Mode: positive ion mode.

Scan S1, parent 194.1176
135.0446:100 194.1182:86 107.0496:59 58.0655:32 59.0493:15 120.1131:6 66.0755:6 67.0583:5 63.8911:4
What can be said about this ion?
Likely formula C11H16NO2 ([M]+, ion C11H16NO2+). (p = 0.85). RT = 5.7 min Collision energy 35.
Peak assignments: m/z 58.0655 C3H8N+; m/z 59.0493 C3H7O+; m/z 107.0496 C7H7O+; m/z 135.0446 C8H7O2+; m/z 194.1182 C11H16NO2+ precursor
Structure candidates for C11H16NO2 [M]+, most likely first: (4-carboxyphenyl)methyl-trimethylazanium, C[N+](C)(C)Cc1ccc(C(=O)O)cc1 55%; (3-carboxyphenyl)methyl-trimethylazanium, C[N+](C)(C)Cc1cccc(C(=O)O)c1 6%; none of these 39%

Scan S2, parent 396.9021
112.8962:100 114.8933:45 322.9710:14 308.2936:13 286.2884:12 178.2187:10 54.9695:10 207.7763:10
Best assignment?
Reads as inorganic or metal-containing ion. This scan alone may not settle the call. (p = 0.78). RT = 5.8 min Collision energy 35.

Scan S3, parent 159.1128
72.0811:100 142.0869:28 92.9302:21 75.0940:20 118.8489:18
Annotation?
Likely formula C7H14N2O2 ([M+H]+, ion C7H15N2O2+). (p = 0.72). RT = 5.7 min Collision energy 35.
Peak assignments: m/z 72.0811 C4H10N+; m/z 142.0869 C7H12NO2+

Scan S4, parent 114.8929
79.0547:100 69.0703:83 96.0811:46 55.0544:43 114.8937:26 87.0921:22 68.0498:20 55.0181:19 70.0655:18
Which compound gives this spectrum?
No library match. No confident formula. RT = 5.8 min Collision energy 35.

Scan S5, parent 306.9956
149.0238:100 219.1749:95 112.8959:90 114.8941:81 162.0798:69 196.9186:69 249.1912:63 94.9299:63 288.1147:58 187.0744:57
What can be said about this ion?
Reads as inorganic or metal-containing ion. This scan alone may not settle the call. (p = 0.78) The spectrum may be mixed. RT = 5.8 min Collision energy 35.

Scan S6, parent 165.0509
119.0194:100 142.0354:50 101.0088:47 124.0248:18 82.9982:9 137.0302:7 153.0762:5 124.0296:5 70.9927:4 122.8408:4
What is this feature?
Probably not a sample metabolite as such: magnesium adduct ion, MgC6H9N2O2+. (p = 0.65). RT = 5.7 min Collision energy 35.

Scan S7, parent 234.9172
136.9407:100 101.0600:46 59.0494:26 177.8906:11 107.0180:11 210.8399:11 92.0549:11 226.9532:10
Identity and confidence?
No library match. No confident formula. Neutral losses: H3PO4 to 136.9407. RT = 5.8 min Collision energy 35.

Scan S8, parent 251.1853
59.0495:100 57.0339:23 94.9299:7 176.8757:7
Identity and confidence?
Tentatively Tetrapropylene glycol, CC(O)COC(C)COC(C)COC(C)CO (C12H26O5, [M+H]+). Likely class: Organooxygen compounds. (p = 0.53). RT = 5.8 min Collision energy 35.
Peak assignments: m/z 57.0339 C3H5O+; m/z 59.0495 C3H7O+
Structure candidates for C12H26O5 [M+H]+, most likely first: Tetrapropylene glycol, CC(O)COC(C)COC(C)COC(C)CO 53%; CC(O)COC(C)COCC(C)OCC(C)O 6%; 1-[2-[2-(2-hydroxypropoxy)propoxy]propoxy]propan-2-ol, CC(O)COCC(C)OCC(C)OCC(C)O 5%; CC(O)COCC(C)OC(C)COCC(C)O 5%; 3-[3-[3-(3-hydroxypropoxy)propoxy]propoxy]propan-1-ol, OCCCOCCCOCCCOCCCO 5%; none of these 26%

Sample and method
Species: Vibrio cholerae
MS platform: Thermo Fusion Orbitrap
Study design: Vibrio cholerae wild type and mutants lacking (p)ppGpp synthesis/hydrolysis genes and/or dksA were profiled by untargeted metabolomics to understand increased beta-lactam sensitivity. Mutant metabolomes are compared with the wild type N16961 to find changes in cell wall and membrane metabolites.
Strain: N16961 background
Material: bacterial cells
Method: hilic pos
Sample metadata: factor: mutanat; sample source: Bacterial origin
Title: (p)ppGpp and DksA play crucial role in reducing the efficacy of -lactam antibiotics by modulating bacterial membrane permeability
